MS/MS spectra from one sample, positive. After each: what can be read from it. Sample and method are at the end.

add_spectrum(title="S1", pepmass=606.3478, z="1+", mz=[55.055,67.055,83.086,93.070,97.101,107.086,111.080,125.096,135.080,139.075,153.091,157.086,171.102,175.097,189.112,213.112,227.128,228.131,245.138,383.207,384.209,397.222,401.217,402.220,415.233,416.235,553.300,571.310], h=[0.094,0.061,0.302,0.053,0.334,0.099,0.155,0.533,0.055,0.096,0.134,0.115,0.161,0.196,0.457,0.471,1.000,0.134,0.125,0.302,0.064,0.149,0.452,0.103,0.222,0.047,0.094,0.082], label=["C4H7+","C5H7+","C6H11+","C7H9+","C7H13+","C8H11+","C7H11O+","C8H13O+","C9H11O+","C8H11O2+","C9H13O2+","C8H13O3+","C9H15O3+","C8H15O4+","C9H17O4+","C11H17O4+","C12H19O4+","","C12H21O5+","C20H31O7+","","C21H33O7+","C20H33O8+","","C21H35O8+ loss of C8H17NO4","","C29H45O10+ loss of 2 H2O + NH3","C29H47O11+ loss of H2O + NH3"])
Ion formula probably C29H52NO12+. It comes off at 3.6 min.

add_spectrum(title="S2", pepmass=395.2422, z="1+", mz=[60.045,81.070,83.049,85.065,89.060,93.070,95.085,99.044,99.080,101.060,105.034,107.086,109.065,109.101,121.101,125.096,127.111,147.117,149.060,149.096,151.112,163.075,209.117,249.146,335.188,353.200,371.211,395.241], h=[0.041,0.038,0.031,0.027,0.028,0.044,0.042,0.044,0.034,0.035,0.058,0.052,0.030,0.041,0.027,0.067,0.036,0.031,0.036,0.035,0.030,0.082,0.030,0.039,0.068,0.094,0.056,1.000], label=["","C6H9+","C5H7O+","C5H9O+","","C7H9+","C7H11+","C5H7O2+","C6H11O+","C5H9O2+","C7H5O+","C8H11+","C7H9O+","C8H13+","C9H13+","C8H13O+","C8H15O+","C11H15+","C9H9O2+","C10H13O+","C10H15O+","C10H11O2+","C12H17O3+ loss of C10H18O3","","","","","C22H35O6+ (precursor)"])
Ion formula probably C22H35O6+. A better scan would help confirm this. It comes off at 3.5 min.

add_spectrum(title="S3", pepmass=243.1592, z="1+", mz=[55.055,57.070,67.055,71.086,81.070,85.029,85.065,93.070,95.086,99.080,109.065,109.101,110.068,111.044,127.075,133.101,137.060,138.063,141.091,155.070,169.087,173.081], h=[0.031,0.087,0.033,0.125,0.212,0.034,0.036,0.121,0.043,0.055,0.327,0.030,0.032,0.093,0.301,0.042,1.000,0.094,0.041,0.299,0.037,0.350], label=["","C4H9+ loss of C9H14O4","","C5H11+ loss of C8H12O4","C6H9+ loss of C7H14O4","","","C7H9+ loss of C6H14O4","C7H11+ loss of C6H12O4","C6H11O+ loss of C7H12O3","C7H9O+ loss of C6H14O3","","","C6H7O2+ loss of C7H16O2","C7H11O2+ loss of C6H12O2","C10H13+ loss of C3H10O4","","","C8H13O2+ loss of C5H10O2","C8H11O3+ loss of C5H12O","","C8H13O4+ loss of C5H10"])
C13H23O4+; most likely C13H22O4 as [M+H]+. No structure assigned. It comes off at 3.5 min.

add_spectrum(title="S4", pepmass=339.2155, z="1+", mz=[67.055,71.086,81.070,83.049,85.065,93.070,95.086,99.044,99.080,105.034,107.085,109.065,109.101,119.085,121.101,123.081,133.101,135.117,149.060,151.112,163.075,163.112,170.057,211.094,293.211,296.258,303.230,339.214], h=[0.038,0.066,0.069,0.043,0.062,0.055,0.064,0.059,0.086,0.053,0.054,0.040,0.054,0.034,0.048,0.043,0.040,0.041,0.120,0.042,0.094,0.034,0.066,0.035,0.034,0.039,0.037,1.000], label=["C5H7+","C5H11+","C6H9+","C5H7O+","C5H9O+","C7H9+","C7H11+","C5H7O2+","C6H11O+","C7H5O+","C8H11+","C7H9O+","C8H13+","C9H11+","C9H13+","C8H11O+","C10H13+","C10H15+","C9H9O2+ loss of C10H22O3","C10H15O+ loss of C9H16O4","C10H11O2+ loss of C9H20O3","C11H15O+ loss of C8H16O4","C8H10O4+•","","C18H29O3+ loss of CH2O2","","","C19H31O5+ (precursor)"])
Ion formula C19H31O5+; adduct and structure open. A better scan would help confirm this. It comes off at 3.5 min.

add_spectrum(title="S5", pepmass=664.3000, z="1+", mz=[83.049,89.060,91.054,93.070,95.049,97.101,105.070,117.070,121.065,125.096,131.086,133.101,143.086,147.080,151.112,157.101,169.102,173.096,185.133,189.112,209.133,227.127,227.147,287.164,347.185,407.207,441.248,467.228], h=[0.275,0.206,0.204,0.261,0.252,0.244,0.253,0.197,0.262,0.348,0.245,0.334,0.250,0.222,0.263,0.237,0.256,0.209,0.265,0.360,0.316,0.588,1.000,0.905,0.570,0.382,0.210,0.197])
Formula candidates: C30H50NO13S+ (score 0.27, explains 100%). Low-mass fragments fit 169.102 C13H13+, 157.101 C12H13+, 143.086 C11H11+, 133.101 C10H13+, 131.086 C10H11+, 121.065 C8H9O+, 117.070 C9H9+, 105.070 C8H9+, 97.101 C7H13+, 93.070 C7H9+, 91.054 C7H7+, 89.060 C4H9O2+. Commonly read as 91.054 (benzyl or tropylium), 89.060 (polyethylene glycol unit), though other structures fit. It comes off at 3.5 min.

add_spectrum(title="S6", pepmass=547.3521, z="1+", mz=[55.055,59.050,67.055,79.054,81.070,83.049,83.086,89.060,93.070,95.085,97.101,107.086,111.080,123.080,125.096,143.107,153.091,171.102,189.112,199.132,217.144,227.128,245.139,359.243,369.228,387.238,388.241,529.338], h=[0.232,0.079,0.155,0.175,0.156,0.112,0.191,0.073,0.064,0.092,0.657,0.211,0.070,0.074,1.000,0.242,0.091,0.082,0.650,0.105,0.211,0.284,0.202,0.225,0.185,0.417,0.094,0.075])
Formula candidates: C27H52N2O7P+ (score 0.24, explains 97%). Low-mass fragments fit 107.086 C8H11+, 97.101 C7H13+, 95.085 C7H11+, 93.070 C7H9+, 89.060 C4H9O2+, 83.086 C6H11+, 81.070 C6H9+, 79.054 C6H7+, 67.055 C5H7+, 59.050 C3H7O+, 55.055 C4H7+. It comes off at 3.5 min.

add_spectrum(title="S7", pepmass=335.0888, z="1+", mz=[55.055,69.070,71.086,81.070,83.086,85.065,89.060,93.070,95.086,97.101,99.044,99.081,105.034,107.085,109.065,109.101,121.101,125.096,149.060,150.063,169.122,171.101,189.112,275.162,295.187,299.221,317.210,335.089], h=[0.010,0.008,0.010,0.014,0.012,0.011,0.010,0.010,0.016,0.019,0.009,0.013,0.014,0.009,0.009,0.008,0.009,0.026,0.074,0.013,0.010,0.011,0.051,0.008,0.009,0.008,0.012,1.000], label=["C4H7+","C5H9+","","C6H9+","C6H11+","C5H9O+","","C7H9+","C7H11+","","C5H7O2+","C6H11O+","C7H5O+","C8H11+","C7H9O+","","","","C9H9O2+ loss of C9H7NaO3","","","","","","","","","C18H16NaO5+ (precursor)"])
C18H16NaO5+; most likely C18H16O5 as [M+Na]+. No structure assigned. This ion alone may not settle the call. It comes off at 3.6 min.

add_spectrum(title="S8", pepmass=583.3088, z="1+", mz=[59.050,85.065,89.060,93.070,95.086,97.065,99.044,105.070,107.086,109.101,111.081,119.085,123.042,123.080,125.096,133.086,133.101,143.106,145.101,151.076,163.112,201.127,227.127,269.136,337.198,337.234,403.171,583.308], h=[0.124,0.104,0.284,0.214,0.230,0.112,0.322,0.097,0.319,0.122,0.097,0.106,1.000,0.128,0.448,0.206,0.117,0.136,0.129,0.112,0.118,0.132,0.102,0.251,0.134,0.102,0.099,0.859], label=["C3H7O+","C5H9O+","C4H9O2+","C7H9+","C7H11+","C6H9O+","C5H7O2+","C8H9+","C8H11+","C8H13+","C7H11O+","C9H11+","C5H8NaO2+","C8H11O+","C8H13O+","C6H13O3+","C10H13+","C8H15O2+","C11H13+","C9H11O2+","C11H15O+","C14H17O+","C12H19O4+","C12H22NaO5+","C17H30NaO5+","C18H34NaO4+","","C28H48NaO11+ (precursor)"])
Ion formula probably C28H48NaO11+. It comes off at 3.5 min.

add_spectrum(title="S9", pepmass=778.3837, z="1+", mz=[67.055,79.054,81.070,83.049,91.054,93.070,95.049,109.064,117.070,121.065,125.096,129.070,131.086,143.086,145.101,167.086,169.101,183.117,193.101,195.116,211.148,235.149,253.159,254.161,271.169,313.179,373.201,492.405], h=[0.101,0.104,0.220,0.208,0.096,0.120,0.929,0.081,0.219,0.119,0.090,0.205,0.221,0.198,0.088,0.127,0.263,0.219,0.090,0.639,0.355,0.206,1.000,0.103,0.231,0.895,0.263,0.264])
Low-mass fragments fit 169.101 C13H13+, 145.101 C11H13+, 143.086 C11H11+, 131.086 C10H11+, 129.070 C10H9+, 117.070 C9H9+, 93.070 C7H9+, 91.054 C7H7+, 81.070 C6H9+, 79.054 C6H7+, 67.055 C5H7+. It comes off at 3.5 min.

add_spectrum(title="S10", pepmass=409.2576, z="1+", mz=[57.071,69.070,71.086,81.070,83.086,85.065,89.060,95.085,97.101,99.044,105.034,107.086,109.101,111.117,123.081,125.096,125.133,133.086,149.060,149.096,163.076,165.091,177.113,183.102,195.123,351.159,375.310,409.258], h=[0.067,0.148,0.055,0.046,0.079,0.041,0.254,0.067,0.100,0.065,0.050,0.048,0.051,0.121,0.047,0.052,0.046,0.134,0.061,0.046,0.043,0.051,0.043,0.067,0.229,0.054,0.146,1.000], label=["C4H9+","C5H9+","C5H11+","C6H9+","C6H11+","C5H9O+","","C7H11+","C7H13+","C5H7O2+","C7H5O+","C8H11+","C8H13+","C8H15+","C8H11O+","C8H13O+","C9H17+","","C9H9O2+","C10H13O+","C10H11O2+","C10H13O2+","","C10H15O3+","C8H19O5+","","","C21H38NaO6+ (precursor)"])
C21H38NaO6+; most likely C21H38O6 as [M+Na]+. No structure assigned. This ion alone may not settle the call. It comes off at 3.5 min.

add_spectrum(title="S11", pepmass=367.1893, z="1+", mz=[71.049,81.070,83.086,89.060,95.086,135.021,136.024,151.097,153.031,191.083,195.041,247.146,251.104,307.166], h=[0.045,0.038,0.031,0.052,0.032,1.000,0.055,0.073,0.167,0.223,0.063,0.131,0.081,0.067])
Formula candidates: C16H32O7P+ (score 0.13, explains 96%). Low-mass fragments fit 89.060 C4H9O2+. It comes off at 3.5 min.

add_spectrum(title="S12", pepmass=616.4638, z="1+", mz=[57.034,59.050,115.075,117.091,175.133,233.175], h=[0.064,1.000,0.041,0.379,0.136,0.047], label=["C3H5O+","C3H7O+","C6H11O2+","C6H13O2+","C9H19O3+","C12H25O4+"])
Likely PPG (10), CC(O)COC(C)COC(C)COC(C)COC(C)COC(C)COC(C)COC(C)COC(C)COC(C)CO (C30H62O11, [M+NH4]+). Likely class: Organooxygen compounds. It comes off at 3.5 min.
Structure candidates for C30H62O11 [M+NH4]+, most likely first: PPG (10), CC(O)COC(C)COC(C)COC(C)COC(C)COC(C)COC(C)COC(C)COC(C)COC(C)CO (0.81); CC(O)COC(C)COC(C)COC(C)COC(C)COCC(C)OCC(C)OCC(C)OCC(C)OCC(C)O (0.06); none of these (0.13)

add_spectrum(title="S13", pepmass=265.1409, z="1+", mz=[57.070,67.055,69.070,71.049,71.086,79.054,81.070,83.049,87.044,89.023,93.070,95.049,95.086,99.044,99.080,107.086,109.065,109.101,121.101,123.117,135.080,135.117,137.133,163.075,163.112,167.107,247.169,265.141], h=[0.044,0.090,0.031,0.032,0.038,0.027,0.112,0.037,0.095,0.085,0.042,0.029,0.115,0.036,0.035,0.042,0.027,0.058,0.045,0.048,0.025,0.037,0.029,0.027,0.031,0.025,0.028,1.000], label=["C4H9+","C5H7+ loss of C8H15NaO4","C5H9+ loss of C8H13NaO4","C4H7O+ loss of C9H15NaO3","C5H11+ loss of C8H11NaO4","C6H7+ loss of C7H15NaO4","C6H9+ loss of C7H13NaO4","C5H7O+ loss of C8H15NaO3","C4H7O2+ loss of C9H15NaO2","C3H5O3+ loss of C10H17NaO","C7H9+ loss of C6H13NaO4","C6H7O+ loss of C7H15NaO3","C7H11+ loss of C6H11NaO4","C5H7O2+ loss of C8H15NaO2","C6H11O+ loss of C7H11NaO3","C8H11+ loss of C5H11NaO4","C7H9O+ loss of C6H13NaO3","C8H13+ loss of C5H9NaO4","C9H13+ loss of C4H9NaO4","C9H15+ loss of C4H7NaO4","C9H11O+ loss of C4H11NaO3","C10H15+ loss of C3H7NaO4","C10H17+ loss of C3H5NaO4","C10H11O2+ loss of C3H11NaO2","C11H15O+ loss of C2H7NaO3","C10H15O2+ loss of C3H7NaO2","","C13H22NaO4+ (precursor)"])
C13H22NaO4+; most likely C13H22O4 as [M+Na]+. No structure assigned. It comes off at 3.5 min.

add_spectrum(title="S14", pepmass=498.4025, z="1+", mz=[55.055,57.070,69.070,71.086,81.070,83.086,87.044,89.060,93.070,95.086,97.101,99.044,105.034,107.085,109.101,111.117,121.101,123.080,123.117,125.096,125.132,129.052,133.086,177.112,233.079,277.068,283.175,463.362], h=[0.107,0.101,0.321,0.085,0.129,0.222,0.084,1.000,0.069,0.162,0.269,0.097,0.088,0.090,0.102,0.211,0.086,0.100,0.078,0.089,0.072,0.269,0.606,0.145,0.190,0.138,0.270,0.231], label=["C4H7+","C4H9+","C5H9+","C5H11+","C6H9+","C6H11+","C4H7O2+","C4H9O2+","C7H9+","C7H11+","C7H13+","C5H7O2+","C7H5O+","C8H11+","C8H13+","C8H15+","C9H13+","C8H11O+","C9H15+","C8H13O+","C9H17+","","C6H13O3+","C8H17O4+","","","C12H27O7+","C25H51O7+ loss of H2O + NH3"])
Tentatively CCCCCCCCCCCOCCOCCOCCOCCOCCOCCOCCO or a related isomer (C25H52O8, [M+NH4]+). It comes off at 3.5 min.
Structure candidates for C25H52O8 [M+NH4]+, most likely first: CCCCCCCCCCCC(O)COCCOCCOCCOCCOCCOCCO (in silico) (0.10); CCCCCCCCCCCOCCOCCOCCOCCOCCOCCOCCO (0.04); none of these (0.86)

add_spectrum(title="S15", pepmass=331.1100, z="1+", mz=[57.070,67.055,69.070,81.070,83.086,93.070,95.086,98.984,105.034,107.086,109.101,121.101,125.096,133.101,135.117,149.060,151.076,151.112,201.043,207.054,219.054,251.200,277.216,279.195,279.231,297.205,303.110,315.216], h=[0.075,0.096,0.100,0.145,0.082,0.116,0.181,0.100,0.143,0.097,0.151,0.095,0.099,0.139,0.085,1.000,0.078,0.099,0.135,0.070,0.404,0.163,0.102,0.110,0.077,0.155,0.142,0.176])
Low-mass fragments fit 135.117 C10H15+, 133.101 C10H13+, 121.101 C9H13+, 109.101 C8H13+, 107.086 C8H11+, 95.086 C7H11+, 93.070 C7H9+, 83.086 C6H11+, 81.070 C6H9+, 69.070 C5H9+, 67.055 C5H7+, 57.070 C4H9+. It comes off at 3.5 min.

add_spectrum(title="S16", pepmass=247.1529, z="1+", mz=[57.070,71.013,89.023,90.027,124.087,145.086], h=[0.118,0.193,1.000,0.034,0.111,0.056], label=["C4H9+ loss of C8H14O5","C3H3O2+ loss of C9H20O3","C3H5O3+ loss of C9H18O2","","","C7H13O3+ loss of C5H10O2"])
[M+H]+ of C12H22O5; best candidate, uncertain: dibutyl (s)-malate, CCCCOC(=O)CC(O)C(=O)OCCCC. It comes off at 3.5 min.
Structure candidates for C12H22O5 [M+H]+, most likely first: dibutyl (s)-malate, CCCCOC(=O)CC(O)C(=O)OCCCC (0.67); none of these (0.33)

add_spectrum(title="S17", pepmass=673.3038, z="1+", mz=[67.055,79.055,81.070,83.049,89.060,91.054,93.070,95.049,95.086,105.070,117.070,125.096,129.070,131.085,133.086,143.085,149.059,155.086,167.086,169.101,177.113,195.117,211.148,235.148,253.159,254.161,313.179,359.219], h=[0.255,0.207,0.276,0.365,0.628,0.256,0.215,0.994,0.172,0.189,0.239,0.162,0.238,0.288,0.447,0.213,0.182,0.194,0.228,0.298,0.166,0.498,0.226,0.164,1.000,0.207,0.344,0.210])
Formula candidates: C32H49O15+ (score 0.16, explains 96%). Low-mass fragments fit 169.101 C13H13+, 155.086 C12H11+, 143.085 C11H11+, 131.085 C10H11+, 129.070 C10H9+, 117.070 C9H9+, 105.070 C8H9+, 95.086 C7H11+, 93.070 C7H9+, 91.054 C7H7+, 89.060 C4H9O2+, 81.070 C6H9+, 79.055 C6H7+, 67.055 C5H7+. Commonly read as 91.054 (benzyl or tropylium), 89.060 (polyethylene glycol unit), though other structures fit. It comes off at 3.5 min.

add_spectrum(title="S18", pepmass=343.2117, z="1+", mz=[55.055,59.050,67.055,71.086,81.070,83.086,85.029,93.070,95.086,97.101,99.044,99.081,105.034,107.086,109.101,115.075,121.101,123.080,125.096,139.112,149.060,155.107,163.075,189.112,209.060,267.101,291.195,309.205], h=[0.106,0.175,0.113,0.176,0.179,0.169,0.162,0.121,0.241,0.139,0.163,0.195,0.739,0.145,0.126,0.181,0.179,0.112,0.241,0.115,0.565,0.123,1.000,0.121,0.156,0.119,0.207,0.160], label=["C4H7+","C3H7O+","C5H7+","C5H11+","C6H9+","C6H11+","C4H5O2+","C7H9+","C7H11+","C7H13+","C5H7O2+","C6H11O+","C7H5O+","C8H11+","C8H13+","C6H11O2+","C9H13+","C8H11O+","C8H13O+","C9H15O+","C9H9O2+ loss of C9H22O4","C9H15O2+ loss of C9H16O4","C10H11O2+ loss of C8H20O4","C9H17O4+ loss of C9H14O2","","","",""])
Ion formula probably C18H31O6+. A better scan would help confirm this. It comes off at 3.5 min.

add_spectrum(title="S19", pepmass=621.4200, z="1+", mz=[67.055,79.055,81.070,89.060,91.054,93.070,95.049,95.086,97.101,105.070,107.085,109.065,119.085,123.081,125.096,129.070,131.085,135.080,143.085,155.085,183.117,185.132,189.112,201.128,227.128,243.138,261.149,621.421], h=[0.135,0.146,0.204,0.152,0.074,0.152,0.130,0.138,0.073,0.129,0.160,0.132,0.122,0.074,0.227,0.133,0.126,0.075,0.239,0.070,0.368,0.532,0.129,0.169,0.355,0.374,0.161,1.000], label=["C5H7+","C6H7+","C6H9+","C4H9O2+","C7H7+","C7H9+","C6H7O+","C7H11+","C7H13+","C8H9+","C8H11+","C7H9O+","C9H11+","C8H11O+","C8H13O+","C10H9+","C10H11+","C9H11O+","C11H11+","C12H11+","C14H15+","C14H17+","C9H17O4+","C14H17O+","C12H19O4+","C16H19O2+","C16H21O3+","C30H62NaO11+ (precursor)"])
[M+Na]+ of C30H62O11; best candidate, uncertain: PPG (10), CC(O)COC(C)COC(C)COC(C)COC(C)COC(C)COC(C)COC(C)COC(C)COC(C)CO. This ion alone may not settle the call. It comes off at 3.5 min.

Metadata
Organism or sample type: Homo sapiens
Acquired on: Q Exactive
Study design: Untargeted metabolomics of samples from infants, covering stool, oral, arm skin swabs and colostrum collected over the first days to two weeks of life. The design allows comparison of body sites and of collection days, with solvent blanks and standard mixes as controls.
Sample: extract: ethanol-water (9:1); method: C18 reverse phase, positive ESI, Q Exactive; time: day 5; material: oral cavity swab
